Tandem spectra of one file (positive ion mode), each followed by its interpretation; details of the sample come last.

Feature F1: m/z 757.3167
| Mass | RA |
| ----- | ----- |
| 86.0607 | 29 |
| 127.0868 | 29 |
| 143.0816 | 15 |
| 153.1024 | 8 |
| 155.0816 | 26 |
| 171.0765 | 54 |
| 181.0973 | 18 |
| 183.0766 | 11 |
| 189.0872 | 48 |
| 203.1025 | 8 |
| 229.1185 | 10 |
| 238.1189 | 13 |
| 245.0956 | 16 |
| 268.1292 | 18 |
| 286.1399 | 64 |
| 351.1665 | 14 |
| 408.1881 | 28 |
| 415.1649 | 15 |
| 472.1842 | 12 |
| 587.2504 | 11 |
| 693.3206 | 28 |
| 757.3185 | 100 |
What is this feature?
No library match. Formula candidates: C36H50N2NaO14+, score 0.11. Fragments with one fitting formula: 171.0765 C7H11N2O3+, 155.0816 C7H11N2O2+, 153.1024 C8H13N2O+, 143.0816 C6H11N2O2+, 127.0868 C6H11N2O+, 86.0607 C4H8NO+. Retention time: 57 s.

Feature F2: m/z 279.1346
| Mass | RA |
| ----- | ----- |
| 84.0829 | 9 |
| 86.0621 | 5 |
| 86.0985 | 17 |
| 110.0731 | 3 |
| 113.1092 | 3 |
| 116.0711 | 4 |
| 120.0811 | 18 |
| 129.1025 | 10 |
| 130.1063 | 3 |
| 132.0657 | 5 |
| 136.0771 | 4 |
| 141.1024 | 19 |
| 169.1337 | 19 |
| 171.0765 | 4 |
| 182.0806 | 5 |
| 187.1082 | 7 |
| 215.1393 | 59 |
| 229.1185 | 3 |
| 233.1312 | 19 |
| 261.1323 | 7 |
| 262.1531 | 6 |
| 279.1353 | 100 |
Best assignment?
Ion formula C14H19N2O4+; adduct and structure open. A better scan would help confirm this. Retention time: 57 s.

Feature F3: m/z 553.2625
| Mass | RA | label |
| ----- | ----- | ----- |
| 86.0606 | 15 | C4H8NO+ |
| 127.0869 | 92 | C6H11N2O+ |
| 132.0657 | 16 | C5H10NO3+ |
| 143.0817 | 6 | C6H11N2O2+ |
| 155.0816 | 51 | C7H11N2O2+ |
| 171.0765 | 25 | C7H11N2O3+ |
| 211.1078 | 4 | C10H15N2O3+ |
| 229.1185 | 100 | C10H17N2O4+ |
| 250.1187 | 13 | C12H16N3O3+ |
| 268.1291 | 17 | C12H18N3O4+ |
| 286.1399 | 10 | C12H20N3O5+ |
| 325.1510 | 14 |  |
| 383.1927 | 15 | C17H27N4O6+ |
| 399.1877 | 18 | C17H27N4O7+ |
| 422.2039 | 16 | C19H28N5O6+ |
| 496.2406 | 8 | C22H34N5O8+ (loss of C2H3NO) |
| 553.2623 | 65 | C24H37N6O9+ (precursor) |
Best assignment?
Tentatively NCC(=O)N1CCCC1C(=O)N1CC(O)CC1C(=O)NCC(=O)N1CCCC1C(=O)N1CC(O)CC1C(=O)O or a related isomer (C24H36N6O9, [M+H]+). Likely class: Carboxylic acids and derivatives. Retention time: 57 s.
Ranked candidates for C24H36N6O9 [M+H]+: NCC(=O)N1CCCC1C(=O)N1CC(O)CC1C(=O)NCC(=O)N1CCCC1C(=O)N1CC(O)CC1C(=O)O, p=55%; other, p=45%

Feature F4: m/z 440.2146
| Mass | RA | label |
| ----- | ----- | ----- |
| 86.0606 | 12 | C4H8NO+ |
| 116.0710 | 15 | C5H10NO2+ |
| 127.0868 | 100 | C6H11N2O+ |
| 143.0817 | 4 | C6H11N2O2+ |
| 155.0816 | 55 | C7H11N2O2+ |
| 171.0765 | 13 | C7H11N2O3+ |
| 173.0923 | 12 | C7H13N2O3+ |
| 250.1189 | 5 | C12H16N3O3+ |
| 268.1293 | 10 | C12H18N3O4+ |
| 286.1399 | 37 | C12H20N3O5+ |
| 325.1509 | 17 | C14H21N4O5+ |
| 383.1929 | 7 | C17H27N4O6+ (loss of C2H3NO) |
| 422.2043 | 4 | C19H28N5O6+ (loss of H2O) |
| 440.2145 | 33 | C19H30N5O7+ (precursor) |
What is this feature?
Likely NCC(=O)N1CCCC1C(=O)N1CC(O)CC1C(=O)NCC(=O)N1CCCC1C(=O)O or a close isomer (C19H29N5O7, [M+H]+). Retention time: 57 s.
Ranked candidates for C19H29N5O7 [M+H]+: NCC(=O)N1CCCC1C(=O)N1CC(O)CC1C(=O)NCC(=O)N1CCCC1C(=O)O, p=72%; other, p=28%

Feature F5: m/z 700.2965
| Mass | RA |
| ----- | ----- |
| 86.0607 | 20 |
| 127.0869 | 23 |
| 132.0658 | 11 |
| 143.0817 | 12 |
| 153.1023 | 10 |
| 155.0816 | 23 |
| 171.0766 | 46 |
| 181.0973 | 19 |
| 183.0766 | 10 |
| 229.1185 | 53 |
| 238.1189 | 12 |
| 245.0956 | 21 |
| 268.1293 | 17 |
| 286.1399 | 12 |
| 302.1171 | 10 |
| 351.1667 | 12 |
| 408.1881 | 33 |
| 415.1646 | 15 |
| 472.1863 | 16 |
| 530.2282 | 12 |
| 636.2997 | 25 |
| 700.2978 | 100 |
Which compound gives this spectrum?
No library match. Formula: undetermined. Fragments with one fitting formula: 171.0766 C7H11N2O3+, 155.0816 C7H11N2O2+, 153.1023 C8H13N2O+, 143.0817 C6H11N2O2+, 132.0658 C5H10NO3+, 127.0869 C6H11N2O+, 86.0607 C4H8NO+. Retention time: 58 s.

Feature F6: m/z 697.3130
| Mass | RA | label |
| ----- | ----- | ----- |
| 86.0606 | 9 | C4H8NO+ |
| 116.0709 | 5 | C5H10NO2+ |
| 127.0868 | 34 | C6H11N2O+ |
| 141.1024 | 4 | C7H13N2O+ |
| 155.0816 | 30 | C7H11N2O2+ |
| 169.0973 | 4 | C8H13N2O2+ |
| 171.0765 | 5 | C7H11N2O3+ |
| 187.0715 | 4 | C7H11N2O4+ |
| 189.0871 | 59 | C7H13N2O4+ |
| 211.1079 | 4 | C10H15N2O3+ |
| 226.1187 | 6 | C10H16N3O3+ |
| 229.1185 | 8 | C10H17N2O4+ |
| 266.1137 | 14 | C12H16N3O4+ |
| 268.1295 | 4 | C12H18N3O4+ |
| 286.1399 | 100 | C12H20N3O5+ |
| 309.1559 | 7 |  |
| 337.1509 | 7 |  |
| 343.1615 | 12 |  |
| 373.1718 | 4 |  |
| 394.1723 | 11 |  |
| 511.2523 | 7 |  |
| 697.3163 | 25 | C29H45N8O12+ (precursor) |
Which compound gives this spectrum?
Best ion formula, uncertain: C29H45N8O12+. Retention time: 59 s.

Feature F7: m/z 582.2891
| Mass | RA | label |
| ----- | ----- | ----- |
| 86.0606 | 24 | C4H8NO+ |
| 115.0869 | 12 | C5H11N2O+ |
| 127.0868 | 86 | C6H11N2O+ |
| 132.0657 | 12 | C5H10NO3+ |
| 141.1023 | 9 | C7H13N2O+ |
| 153.1023 | 9 | C8H13N2O+ |
| 155.0816 | 78 | C7H11N2O2+ |
| 169.0972 | 10 | C8H13N2O2+ |
| 171.0764 | 10 | C7H11N2O3+ |
| 203.1028 | 92 | C8H15N2O4+ |
| 208.1082 | 15 | C10H14N3O2+ |
| 212.1033 | 9 | C9H14N3O3+ |
| 226.1187 | 24 | C10H16N3O3+ |
| 229.1184 | 72 | C10H17N2O4+ |
| 283.1401 | 13 |  |
| 286.1397 | 17 | C12H20N3O5+ |
| 300.1554 | 100 | C13H22N3O5+ |
| 357.1769 | 18 | C15H25N4O6+ |
| 380.1930 | 17 |  |
| 383.1927 | 11 | C17H27N4O6+ |
| 454.2299 | 17 | C20H32N5O7+ |
| 582.2897 | 80 | C25H40N7O9+ (precursor) |
What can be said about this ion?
Ion C25H40N7O9+, likely [M+H]+ of C25H39N7O9; structure open. Likely class: Polypeptides. A better scan would help confirm this. Retention time: 59 s.

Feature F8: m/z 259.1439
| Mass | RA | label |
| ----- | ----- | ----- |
| 84.0815 | 36 | C5H10N+ |
| 86.0607 | 3 | C4H8NO+ |
| 86.0971 | 16 | C5H12N+ |
| 91.0548 | 22 | C7H7+ |
| 112.0761 | 8 | C6H10NO+ |
| 116.0710 | 3 | C5H10NO2+ |
| 120.0811 | 24 | C8H10N+ |
| 128.0709 | 6 | C6H10NO2+ |
| 129.1024 | 3 | C6H13N2O+ |
| 130.0654 | 7 | C9H8N+ |
| 130.0864 | 4 | C6H12NO2+ |
| 146.0813 | 11 |  |
| 147.0917 | 3 | C9H11N2+ |
| 158.0926 | 3 |  |
| 175.0868 | 23 | C10H11N2O+ (loss of C5H8O) |
| 185.0925 | 2 |  |
| 186.1279 | 8 | C13H16N+ (loss of C2H3NO2) |
| 203.0818 | 8 | C11H11N2O2+ (loss of C4H8) |
| 214.1234 | 3 | C14H16NO+ (loss of CH3NO) |
| 231.1494 | 20 | C14H19N2O+ (loss of CO) |
| 241.1183 | 4 |  |
| 259.1441 | 100 | C15H19N2O2+ (precursor) |
Which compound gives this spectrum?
Ion C15H19N2O2+, likely [M+H]+ of C15H18N2O2; structure open. Retention time: 59 s.

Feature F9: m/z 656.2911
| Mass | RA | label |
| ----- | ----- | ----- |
| 86.0607 | 18 | C4H8NO+ |
| 116.0710 | 8 | C5H10NO2+ |
| 127.0869 | 23 | C6H11N2O+ |
| 132.0657 | 19 | C5H10NO3+ |
| 143.0817 | 7 | C6H11N2O2+ |
| 155.0817 | 22 | C7H11N2O2+ |
| 157.0974 | 5 | C7H13N2O2+ |
| 167.0817 | 5 | C8H11N2O2+ |
| 171.0765 | 24 | C7H11N2O3+ |
| 173.0923 | 7 | C7H13N2O3+ |
| 189.0872 | 17 | C7H13N2O4+ |
| 203.1029 | 15 | C8H15N2O4+ |
| 224.1032 | 5 | C10H14N3O3+ |
| 229.1186 | 100 | C10H17N2O4+ |
| 268.1293 | 7 | C12H18N3O4+ |
| 286.1399 | 40 | C12H20N3O5+ |
| 300.1556 | 24 | C13H22N3O5+ |
| 392.1569 | 7 |  |
| 410.1670 | 5 |  |
| 456.2094 | 20 |  |
| 470.2252 | 19 |  |
| 656.2924 | 17 | C27H42N7O12+ (precursor) |
Best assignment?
Ion C27H42N7O12+, likely [M+H]+ of C27H41N7O12; structure open. Retention time: 60 s.
Ranked candidates for C27H41N7O12 [M+H]+: NC(CCC(=O)O)C(=O)NCC(=O)N1CCCC1C(=O)NC(CO)C(=O)NCC(=O)N1CCCC1C(=O)N1CC(O)CC1C(=O)O (in silico), p=11%; other, p=89%

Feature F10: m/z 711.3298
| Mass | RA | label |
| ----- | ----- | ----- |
| 86.0607 | 38 | C4H8NO+ |
| 116.0710 | 51 | C5H10NO2+ |
| 127.0869 | 100 | C6H11N2O+ |
| 143.0817 | 18 | C6H11N2O2+ |
| 155.0816 | 52 | C7H11N2O2+ |
| 171.0766 | 48 | C7H11N2O3+ |
| 173.0923 | 42 | C7H13N2O3+ |
| 183.1130 | 7 | C9H15N2O2+ |
| 211.1078 | 9 | C10H15N2O3+ |
| 229.1184 | 10 | C10H17N2O4+ |
| 250.1187 | 11 | C12H16N3O3+ |
| 254.1136 | 9 | C11H16N3O4+ |
| 268.1293 | 15 | C12H18N3O4+ |
| 272.1241 | 6 | C11H18N3O5+ |
| 286.1399 | 96 | C12H20N3O5+ |
| 325.1514 | 8 |  |
| 382.1720 | 8 |  |
| 387.1878 | 11 |  |
| 408.1880 | 17 |  |
| 426.1986 | 37 |  |
| 693.3212 | 10 | C30H45N8O11+ (loss of H2O) |
| 711.3312 | 81 | C30H47N8O12+ (precursor) |
Best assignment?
Best ion formula, uncertain: C30H47N8O12+. Retention time: 62 s.
Ranked candidates for C30H46N8O12 [M+H]+: CC(O)C(NC(=O)CNC(=O)C1CC(O)CN1C(=O)C1CCCN1C(=O)CN)C(=O)N1CC(O)CC1C(=O)NCC(=O)N1CCCC1C(=O)O (in silico), p=10%; other, p=90%

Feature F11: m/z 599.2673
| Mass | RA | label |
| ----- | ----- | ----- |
| 86.0606 | 13 | C4H8NO+ |
| 116.0709 | 5 | C5H10NO2+ |
| 127.0867 | 14 | C6H11N2O+ |
| 132.0657 | 14 | C5H10NO3+ |
| 141.0659 | 7 | C6H9N2O2+ |
| 143.0816 | 8 | C6H11N2O2+ |
| 146.0813 | 5 | C6H12NO3+ |
| 155.0816 | 15 | C7H11N2O2+ |
| 171.0765 | 32 | C7H11N2O3+ |
| 173.0922 | 6 | C7H13N2O3+ |
| 229.1184 | 100 | C10H17N2O4+ |
| 243.1339 | 12 | C11H19N2O4+ |
| 268.1292 | 10 | C12H18N3O4+ |
| 286.1396 | 10 | C12H20N3O5+ |
| 399.1875 | 60 |  |
| 413.2033 | 6 |  |
Identity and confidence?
Ion C25H39N6O11+, likely [M+H]+ of C25H38N6O11; structure open. Retention time: 62 s.

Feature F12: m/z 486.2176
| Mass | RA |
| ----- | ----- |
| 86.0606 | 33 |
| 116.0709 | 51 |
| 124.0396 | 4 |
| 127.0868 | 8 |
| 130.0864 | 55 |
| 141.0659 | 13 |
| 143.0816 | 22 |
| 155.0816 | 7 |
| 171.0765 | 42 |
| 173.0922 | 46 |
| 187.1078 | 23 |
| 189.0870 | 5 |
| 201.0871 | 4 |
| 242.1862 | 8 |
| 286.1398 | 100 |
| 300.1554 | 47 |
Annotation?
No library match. Formula candidates: C24H32N5O4S+, score 0.14. Fragments with one fitting formula: 173.0922 C7H13N2O3+, 171.0765 C7H11N2O3+, 155.0816 C7H11N2O2+, 143.0816 C6H11N2O2+, 141.0659 C6H9N2O2+, 130.0864 C6H12NO2+, 127.0868 C6H11N2O+, 116.0709 C5H10NO2+, 86.0606 C4H8NO+. Retention time: 62 s.

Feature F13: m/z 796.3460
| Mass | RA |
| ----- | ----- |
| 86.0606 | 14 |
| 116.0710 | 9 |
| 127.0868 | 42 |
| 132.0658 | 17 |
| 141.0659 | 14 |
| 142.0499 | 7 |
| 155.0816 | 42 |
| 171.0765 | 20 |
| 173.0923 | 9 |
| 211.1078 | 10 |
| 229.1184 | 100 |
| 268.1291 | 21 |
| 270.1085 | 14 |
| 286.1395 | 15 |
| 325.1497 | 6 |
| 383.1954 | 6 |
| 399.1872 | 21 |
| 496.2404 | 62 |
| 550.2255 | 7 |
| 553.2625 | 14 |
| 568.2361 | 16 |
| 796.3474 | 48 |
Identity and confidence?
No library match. Formula: undetermined. Fragments with one fitting formula: 173.0923 C7H13N2O3+, 171.0765 C7H11N2O3+, 155.0816 C7H11N2O2+, 142.0499 C6H8NO3+, 141.0659 C6H9N2O2+, 132.0658 C5H10NO3+, 127.0868 C6H11N2O+, 116.0710 C5H10NO2+, 86.0606 C4H8NO+. Retention time: 63 s.

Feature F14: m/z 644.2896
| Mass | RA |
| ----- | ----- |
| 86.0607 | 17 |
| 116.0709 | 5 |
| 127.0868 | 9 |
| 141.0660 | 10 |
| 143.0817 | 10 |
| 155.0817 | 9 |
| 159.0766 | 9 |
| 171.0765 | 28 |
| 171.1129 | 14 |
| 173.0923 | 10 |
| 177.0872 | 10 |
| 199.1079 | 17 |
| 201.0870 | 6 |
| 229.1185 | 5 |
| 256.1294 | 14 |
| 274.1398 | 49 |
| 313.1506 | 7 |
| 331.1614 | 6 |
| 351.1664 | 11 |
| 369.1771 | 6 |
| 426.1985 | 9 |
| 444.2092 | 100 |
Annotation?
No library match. Formula: undetermined. Fragments with one fitting formula: 173.0923 C7H13N2O3+, 171.0765 C7H11N2O3+, 159.0766 C6H11N2O3+, 155.0817 C7H11N2O2+, 143.0817 C6H11N2O2+, 141.0660 C6H9N2O2+, 127.0868 C6H11N2O+, 86.0607 C4H8NO+. Retention time: 64 s.

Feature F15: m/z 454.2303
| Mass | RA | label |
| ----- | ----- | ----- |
| 86.0606 | 13 | C4H8NO+ |
| 127.0868 | 100 | C6H11N2O+ |
| 130.0864 | 39 | C6H12NO2+ |
| 155.0815 | 56 | C7H11N2O2+ |
| 171.0764 | 6 | C7H11N2O3+ |
| 187.1078 | 15 | C8H15N2O3+ |
| 250.1187 | 10 | C12H16N3O3+ |
| 268.1292 | 11 | C12H18N3O4+ |
| 300.1554 | 37 | C13H22N3O5+ |
| 325.1507 | 18 | C14H21N4O5+ |
| 397.2085 | 8 | C18H29N4O6+ (loss of C2H3NO) |
| 436.2197 | 4 | C20H30N5O6+ (loss of H2O) |
| 454.2306 | 27 | C20H32N5O7+ (precursor) |
Annotation?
Best ion formula, uncertain: C20H32N5O7+. Another ion of the same compound would help confirm this. Retention time: 64 s.

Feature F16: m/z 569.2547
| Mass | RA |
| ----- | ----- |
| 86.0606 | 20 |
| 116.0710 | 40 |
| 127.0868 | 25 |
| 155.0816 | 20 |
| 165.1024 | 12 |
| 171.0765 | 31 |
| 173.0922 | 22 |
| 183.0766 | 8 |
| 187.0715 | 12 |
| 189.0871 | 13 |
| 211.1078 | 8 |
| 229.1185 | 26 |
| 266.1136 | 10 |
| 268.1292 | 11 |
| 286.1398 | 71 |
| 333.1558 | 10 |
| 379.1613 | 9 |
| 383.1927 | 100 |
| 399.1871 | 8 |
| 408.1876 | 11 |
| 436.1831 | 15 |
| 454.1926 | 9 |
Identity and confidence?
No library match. Formula: undetermined. Fragments with one fitting formula: 173.0922 C7H13N2O3+, 171.0765 C7H11N2O3+, 165.1024 C9H13N2O+, 155.0816 C7H11N2O2+, 127.0868 C6H11N2O+, 116.0710 C5H10NO2+, 86.0606 C4H8NO+. Retention time: 65 s.

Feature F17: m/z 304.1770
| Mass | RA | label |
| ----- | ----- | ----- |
| 98.0605 | 8 | C5H8NO+ |
| 120.0809 | 4 | C8H10N+ |
| 200.1070 | 5 | C13H14NO+ |
| 217.1336 | 29 | C13H17N2O+ (loss of C2H5N3O) |
| 244.1444 | 7 | C14H18N3O+ (loss of CH4N2O) |
| 245.1284 | 98 | C14H17N2O2+ (loss of CH5N3) |
| 287.1502 | 16 | C15H19N4O2+ (loss of NH3) |
| 304.1767 | 100 | C15H22N5O2+ (precursor) |
Which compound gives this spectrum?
Tentatively N=C(N)NCCCC1NC(=O)C(Cc2ccccc2)NC1=O or a related isomer (C15H21N5O2, [M+H]+). Likely class: Carboxylic acids and derivatives. Retention time: 66 s.
Ranked candidates for C15H21N5O2 [M+H]+: N=C(N)NCCCC1NC(=O)C(Cc2ccccc2)NC1=O, p=58%; other, p=42%

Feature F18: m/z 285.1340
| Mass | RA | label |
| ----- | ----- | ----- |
| 82.0531 | 3 |  |
| 83.0610 | 4 | C4H7N2+ |
| 110.0716 | 54 | C5H8N3+ |
| 115.0869 | 10 | C5H11N2O+ |
| 120.0810 | 13 | C8H10N+ |
| 138.0662 | 2 | C6H8N3O+ |
| 143.1180 | 4 |  |
| 166.0612 | 15 | C7H8N3O2+ |
| 212.1183 | 27 | C13H14N3+ (loss of C2H3NO2) |
| 226.1073 | 3 |  |
| 240.1130 | 2 | C14H14N3O+ (loss of CH3NO) |
| 257.1397 | 16 | C14H17N4O+ (loss of CO) |
| 268.1079 | 10 | C15H14N3O2+ (loss of NH3) |
| 285.1339 | 100 | C15H17N4O2+ (precursor) |
What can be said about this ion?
Likely CYCLO(-HIS-PHE), O=C1NC(Cc2cnc[nH]2)C(=O)NC1Cc1ccccc1 or a close isomer (C15H16N4O2, [M+H]+). Likely class: Carboxylic acids and derivatives. Retention time: 66 s.
Ranked candidates: CYCLO(-HIS-PHE), O=C1NC(Cc2cnc[nH]2)C(=O)NC1Cc1ccccc1 as [M+H]+, p=71%; Phe-his, NC(Cc1ccccc1)C(=O)NC(Cc1cnc[nH]1)C(=O)O as [M+H-H2O]+, p=9%; other, p=20%

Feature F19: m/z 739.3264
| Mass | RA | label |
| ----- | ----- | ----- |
| 86.0606 | 24 | C4H8NO+ |
| 116.0709 | 24 | C5H10NO2+ |
| 127.0868 | 19 | C6H11N2O+ |
| 132.0657 | 5 | C5H10NO3+ |
| 142.0500 | 6 | C6H8NO3+ |
| 143.0816 | 12 | C6H11N2O2+ |
| 155.0816 | 19 | C7H11N2O2+ |
| 171.0765 | 60 | C7H11N2O3+ |
| 173.0922 | 21 | C7H13N2O3+ |
| 183.0766 | 5 | C8H11N2O3+ |
| 211.1079 | 8 | C10H15N2O3+ |
| 229.1184 | 24 | C10H17N2O4+ |
| 254.1134 | 5 | C11H16N3O4+ |
| 268.1292 | 19 | C12H18N3O4+ |
| 284.1241 | 7 | C12H18N3O5+ |
| 286.1398 | 54 | C12H20N3O5+ |
| 325.1508 | 6 |  |
| 383.1927 | 100 |  |
| 438.1988 | 9 |  |
| 496.2403 | 11 |  |
| 553.2620 | 88 |  |
| 739.3260 | 12 | C31H47N8O13+ (precursor) |
Identity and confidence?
Ion C31H47N8O13+, likely [M+H]+ of C31H46N8O13; structure open. Retention time: 66 s.

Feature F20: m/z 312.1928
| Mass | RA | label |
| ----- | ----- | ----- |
| 84.0814 | 8 | C5H10N+ |
| 110.0968 | 5 | C7H12N+ |
| 129.1024 | 7 | C6H13N2O+ |
| 138.0914 | 100 | C8H12NO+ |
| 147.1128 | 4 | C6H15N2O2+ |
| 166.0863 | 20 | C9H12NO2+ |
| 167.1179 | 4 | C9H15N2O+ |
| 213.1234 | 8 | C10H17N2O3+ (loss of C5H9NO) |
| 312.1917 | 50 | C15H26N3O4+ (precursor) |
Best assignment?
Best ion formula, uncertain: C15H26N3O4+. Retention time: 67 s.
Ranked candidates for C15H25N3O4 [M+H]+: NCCCCC(NC(=O)C1CCCN1C(=O)C1CC1)C(=O)O (in silico), p=12%; other, p=88%

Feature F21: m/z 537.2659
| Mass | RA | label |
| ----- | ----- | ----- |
| 86.0606 | 12 | C4H8NO+ |
| 116.0710 | 14 | C5H10NO2+ |
| 127.0868 | 78 | C6H11N2O+ |
| 155.0816 | 43 | C7H11N2O2+ |
| 171.0765 | 16 | C7H11N2O3+ |
| 213.1235 | 100 | C10H17N2O3+ |
| 250.1187 | 13 | C12H16N3O3+ |
| 268.1291 | 13 | C12H18N3O4+ |
| 325.1508 | 12 | C14H21N4O5+ |
| 383.1926 | 20 | C17H27N4O6+ |
| 422.2036 | 15 | C19H28N5O6+ |
| 480.2456 | 7 | C22H34N5O7+ (loss of C2H3NO) |
| 537.2672 | 48 | C24H37N6O8+ (precursor) |
Identity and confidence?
Ion C24H37N6O8+, likely [M+H]+ of C24H36N6O8; structure open. Likely class: Carboxylic acids and derivatives. Retention time: 67 s.
Ranked candidates for C24H36N6O8 [M+H]+: NCC(=O)N1CCCC1C(=O)N1CC(O)CC1C(=O)NCC(=O)N1CCCC1C(=O)N1CC(O)CC1C=O, p=30%; other, p=70%

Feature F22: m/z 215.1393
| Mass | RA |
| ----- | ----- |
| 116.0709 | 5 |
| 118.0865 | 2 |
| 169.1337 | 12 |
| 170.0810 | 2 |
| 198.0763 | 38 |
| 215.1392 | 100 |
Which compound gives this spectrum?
Ion C10H19N2O3+, likely [M+H]+ of C10H18N2O3; structure open. Retention time: 67 s.

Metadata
Organism or sample type: Alteromonas
Mass spectrometer: Q Exactive
Extract: PPL SPE, acidified to pH 2
Genotype: wild type
Medium: iron-supplemented medium
Data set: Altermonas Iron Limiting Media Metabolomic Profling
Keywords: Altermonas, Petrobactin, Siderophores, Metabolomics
